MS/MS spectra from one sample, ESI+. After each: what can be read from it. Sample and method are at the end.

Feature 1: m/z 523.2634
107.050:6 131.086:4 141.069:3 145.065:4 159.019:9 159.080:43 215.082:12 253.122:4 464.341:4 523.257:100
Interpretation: Fragments with one fitting formula: 131.086 C10H11+, 107.050 C7H7O+. RT = 5.3 min

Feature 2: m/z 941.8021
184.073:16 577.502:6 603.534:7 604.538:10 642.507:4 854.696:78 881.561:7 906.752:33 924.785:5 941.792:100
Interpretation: Tentative composition C59H106NO7+. The selected precursor is its M+1 isotope peak. (p = 0.76). RT = 9.5 min

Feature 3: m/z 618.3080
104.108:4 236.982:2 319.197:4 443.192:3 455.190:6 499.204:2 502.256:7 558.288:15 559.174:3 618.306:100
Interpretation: Mass differences fit C2H4O2 to 558.288. Fragments with one fitting formula: 104.108 C5H14NO+. RT = 1.4 min

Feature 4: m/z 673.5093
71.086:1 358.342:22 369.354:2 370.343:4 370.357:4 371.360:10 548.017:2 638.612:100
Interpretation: Reads as inorganic or metal-containing ion. (p = 0.80). RT = 9.2 min

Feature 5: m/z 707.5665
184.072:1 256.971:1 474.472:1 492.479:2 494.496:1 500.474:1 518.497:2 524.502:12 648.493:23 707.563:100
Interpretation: Mass differences fit C3H9N to 648.493. Tentative formulas, best first: C38H80N2O7P+ 0.12. RT = 5.5 min

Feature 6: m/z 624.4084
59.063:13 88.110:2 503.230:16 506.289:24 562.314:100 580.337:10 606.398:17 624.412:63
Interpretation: Mass differences fit H2O to 606.398. Tentative formulas, best first: C34H58NO9+ 0.37. RT = 2.5 min

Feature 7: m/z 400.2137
88.113:100 119.086:13[C9H11+] 133.065:60[C9H9O+] 159.116:12[C12H15+] 187.111:31[C13H15O+] 233.117:65[C14H17O3+] 249.117:9 337.168:10 383.191:24 400.214:20[C23H30NO5+ precursor]
Interpretation: Tentative composition C23H30NO5+. (p = 0.72). RT = 1.1 min

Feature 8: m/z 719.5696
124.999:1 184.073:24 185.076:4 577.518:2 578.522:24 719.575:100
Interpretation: Tentative formulas, best first: C39H80N2O7P+ 0.21. RT = 6.8 min

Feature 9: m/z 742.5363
184.073:11[C5H15NO4P+] 601.517:94[C39H69O4+] 742.547:100[C41H77NO8P+ precursor]
Interpretation: Tentative composition C41H77NO8P+. Likely class: Glycerophospholipids. (p = 0.83). RT = 6.6 min

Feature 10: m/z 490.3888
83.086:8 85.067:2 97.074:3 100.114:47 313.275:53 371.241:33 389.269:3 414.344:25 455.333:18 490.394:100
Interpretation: Tentative composition C30H52NO4+. This spectrum alone may not be enough to confirm it. RT = 3.3 min

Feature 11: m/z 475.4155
71.086:4 107.050:49[C7H7O+] 147.078:4 149.060:84[C9H9O2+] 163.110:18 167.070:36[C9H11O3+] 205.121:9[C13H17O2+] 415.298:5 419.352:100[C27H47O3+ (loss of C4H8)] 475.414:64[C31H55O3+ precursor]
Interpretation: Tentatively octadecyl 3-(3-tert-butyl-4-hydroxyphenyl)propanoate, CCCCCCCCCCCCCCCCCCOC(=O)CCc1ccc(O)c(C(C)(C)C)c1 or a related isomer (C31H54O3, [M+H]+). Likely class: Fatty Acyls. (p = 0.58). RT = 8.2 min.
Chance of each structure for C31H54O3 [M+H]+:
octadecyl 3-(3-tert-butyl-4-hydroxyphenyl)propanoate, CCCCCCCCCCCCCCCCCCOC(=O)CCc1ccc(O)c(C(C)(C)C)c1, p=0.58
tetradecyl 3-(3,5-ditert-butyl-4-hydroxyphenyl)propanoate, CCCCCCCCCCCCCCOC(=O)CCc1cc(C(C)(C)C)c(O)c(C(C)(C)C)c1, p=0.06
octadecan-2-yl 3-(3-tert-butyl-4-hydroxyphenyl)propanoate, CCCCCCCCCCCCCCCCC(C)OC(=O)CCc1ccc(O)c(C(C)(C)C)c1, p=0.04
octadecyl 3-(2-tert-butyl-4-hydroxyphenyl)propanoate, CCCCCCCCCCCCCCCCCCOC(=O)CCc1ccc(O)cc1C(C)(C)C, p=0.04
other, p=0.28

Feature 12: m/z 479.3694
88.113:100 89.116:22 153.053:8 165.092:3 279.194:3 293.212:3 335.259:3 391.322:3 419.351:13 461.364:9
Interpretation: Mass differences fit C2H4O2 to 419.351. Fragments with one fitting formula: 88.113 C5H14N+. RT = 4.1 min

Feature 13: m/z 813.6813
184.073:29[C5H15NO4P+] 185.078:1 197.080:1 796.627:2 813.677:100[C47H94N2O6P+ precursor]
Interpretation: Probably SM 42:2;O2, C47H93N2O6P, as [M+H]+. (p = 0.82). RT = 9.7 min

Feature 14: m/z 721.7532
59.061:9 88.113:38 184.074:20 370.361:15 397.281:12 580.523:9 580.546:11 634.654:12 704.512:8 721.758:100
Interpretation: Fragments with one fitting formula: 88.113 C5H14N+, 59.061 C2H7N2+. Tentative formulas, best first: C47H97N2O2+ 0.43. RT = 9.0 min

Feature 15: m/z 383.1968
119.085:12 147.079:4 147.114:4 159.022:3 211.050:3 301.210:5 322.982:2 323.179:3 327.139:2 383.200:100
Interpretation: Fragments with one fitting formula: 119.085 C9H11+. RT = 2.3 min

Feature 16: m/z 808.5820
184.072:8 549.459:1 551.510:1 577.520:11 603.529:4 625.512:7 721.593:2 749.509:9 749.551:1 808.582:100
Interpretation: Mass differences fit C3H9N to 749.509. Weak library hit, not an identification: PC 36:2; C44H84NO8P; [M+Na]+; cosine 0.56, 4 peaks. RT = 9.6 min

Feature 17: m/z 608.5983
224.235:3 236.237:32[C16H30N+] 250.253:10[C17H32N+] 254.249:4 264.270:3 560.573:7[C38H74NO+ (loss of CH4O2)] 572.570:9 590.589:100[C39H76NO2+ (loss of H2O)] 608.594:19[C39H78NO3+ precursor]
Interpretation: Tentatively the lipid Cer 39:1;O2 (C39H77NO3, [M+H]+). (p = 0.62). RT = 8.2 min

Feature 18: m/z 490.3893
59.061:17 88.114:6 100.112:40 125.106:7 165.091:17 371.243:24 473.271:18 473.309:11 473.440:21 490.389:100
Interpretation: Fragments with one fitting formula: 100.112 C6H14N+, 59.061 C2H7N2+. RT = 5.5 min

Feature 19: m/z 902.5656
339.290:5[C21H39O3+] 625.519:100 885.452:1 885.544:15[C47H82O13P+ (loss of NH3)] 902.577:23[C47H85NO13P+ precursor]
Interpretation: Ion C47H85NO13P+, likely [M+NH4]+ of C47H81O13P; structure open. Likely class: Glycerophospholipids. (p = 0.82). RT = 5.2 min

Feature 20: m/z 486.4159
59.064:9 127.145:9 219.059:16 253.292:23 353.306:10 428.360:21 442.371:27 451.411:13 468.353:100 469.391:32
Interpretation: Mass differences fit NH3 to 469.391. RT = 5.9 min

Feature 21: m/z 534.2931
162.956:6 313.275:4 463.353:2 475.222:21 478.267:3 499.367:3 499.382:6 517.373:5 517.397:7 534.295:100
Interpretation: Mass differences fit C3H9N to 475.222. RT = 1.5 min

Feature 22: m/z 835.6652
652.598:13 776.592:23[C44H84NNaO6P+ (loss of C3H9N)] 833.003:1 835.665:100[C47H93N2NaO6P+ precursor]
Interpretation: Probably SM 42:2;O2, C47H93N2O6P, as [M+Na]+. (p = 0.82). RT = 8.4 min

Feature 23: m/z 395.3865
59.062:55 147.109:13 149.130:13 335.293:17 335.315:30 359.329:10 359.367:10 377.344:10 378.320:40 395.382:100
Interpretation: Mass differences fit 2 H2O to 359.367. RT = 3.9 min

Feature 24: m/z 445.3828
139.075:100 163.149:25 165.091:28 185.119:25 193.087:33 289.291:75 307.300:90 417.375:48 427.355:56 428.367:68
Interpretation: Fragments with one fitting formula: 163.149 C12H19+. RT = 5.9 min

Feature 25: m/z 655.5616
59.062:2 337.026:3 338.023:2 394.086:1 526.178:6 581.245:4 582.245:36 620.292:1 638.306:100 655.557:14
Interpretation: Tentative composition C38H75N2O6+. Another ion of the same compound would help confirm this. Much of the strong signal is not assigned to this ion. RT = 3.1 min

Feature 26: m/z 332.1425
91.054:16 149.060:25 150.023:19 151.028:25 231.060:11 245.104:21 288.152:35[C16H19FN3O+ (loss of CO2)] 314.129:36[C17H17FN3O2+ (loss of H2O)] 315.148:27 332.139:100[C17H19FN3O3+ precursor]
Interpretation: Ion C17H19FN3O3+, likely [M+H]+ of C17H18FN3O3; structure open. Likely class: Quinolines and derivatives. (p = 0.89). RT = 1.1 min

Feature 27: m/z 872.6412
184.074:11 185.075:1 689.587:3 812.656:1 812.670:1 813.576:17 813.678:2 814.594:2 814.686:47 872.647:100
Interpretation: The ion is C50H92NNaO7P+. RT = 8.3 min

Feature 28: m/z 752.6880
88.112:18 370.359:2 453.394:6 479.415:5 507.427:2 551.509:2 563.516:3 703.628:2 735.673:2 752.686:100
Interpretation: Fragments with one fitting formula: 88.112 C5H14N+. RT = 9.8 min

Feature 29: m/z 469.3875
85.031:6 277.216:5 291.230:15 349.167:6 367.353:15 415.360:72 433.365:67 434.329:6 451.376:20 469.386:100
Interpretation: Mass differences fit H2O to 451.376, 2 H2O to 433.365. RT = 1.5 min

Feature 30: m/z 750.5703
203.179:4[C15H23+] 269.227:4 292.300:4 361.274:100[C23H37O3+] 364.261:15 387.289:45[C25H39O3+] 390.277:64 484.283:10 609.523:65[C34H74O6P+] 732.536:5
Interpretation: Tentative composition C40H81NO9P+. This scan alone may not settle the call. (p = 0.68). RT = 6.8 min

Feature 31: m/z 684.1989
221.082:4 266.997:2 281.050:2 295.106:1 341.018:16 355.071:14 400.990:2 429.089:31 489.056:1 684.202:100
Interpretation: Reads as siloxane background ion. (p = 0.95). RT = 8.1 min

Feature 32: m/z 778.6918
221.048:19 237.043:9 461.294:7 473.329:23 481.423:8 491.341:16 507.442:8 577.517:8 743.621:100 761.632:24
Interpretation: The ion is C48H92NO6+. RT = 9.7 min

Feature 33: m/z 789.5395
184.072:100[C5H15NO4P+] 600.508:35 648.507:26 729.522:16[C39H74N2O8P+ (loss of C2H4O2)] 730.511:36 731.538:33 780.524:21 780.558:57 781.560:31 782.583:37
Interpretation: Ion C41H78N2O10P+, likely [M+NH4]+ of C41H74NO10P; structure open. (p = 0.76). RT = 6.1 min

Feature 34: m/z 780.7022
481.421:14 507.445:17[C32H59O4+] 509.457:15[C32H61O4+] 521.456:16[C33H61O4+] 535.462:11 535.481:10 597.492:11 721.491:10 745.621:11 780.705:100[C48H94NO6+ precursor]
Interpretation: Tentative composition C48H94NO6+. Likely class: Glycerolipids. (p = 0.76). RT = 9.9 min

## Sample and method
Organism or sample type: Homo sapiens
Material: plasma
Clinical group: Coats disease
Data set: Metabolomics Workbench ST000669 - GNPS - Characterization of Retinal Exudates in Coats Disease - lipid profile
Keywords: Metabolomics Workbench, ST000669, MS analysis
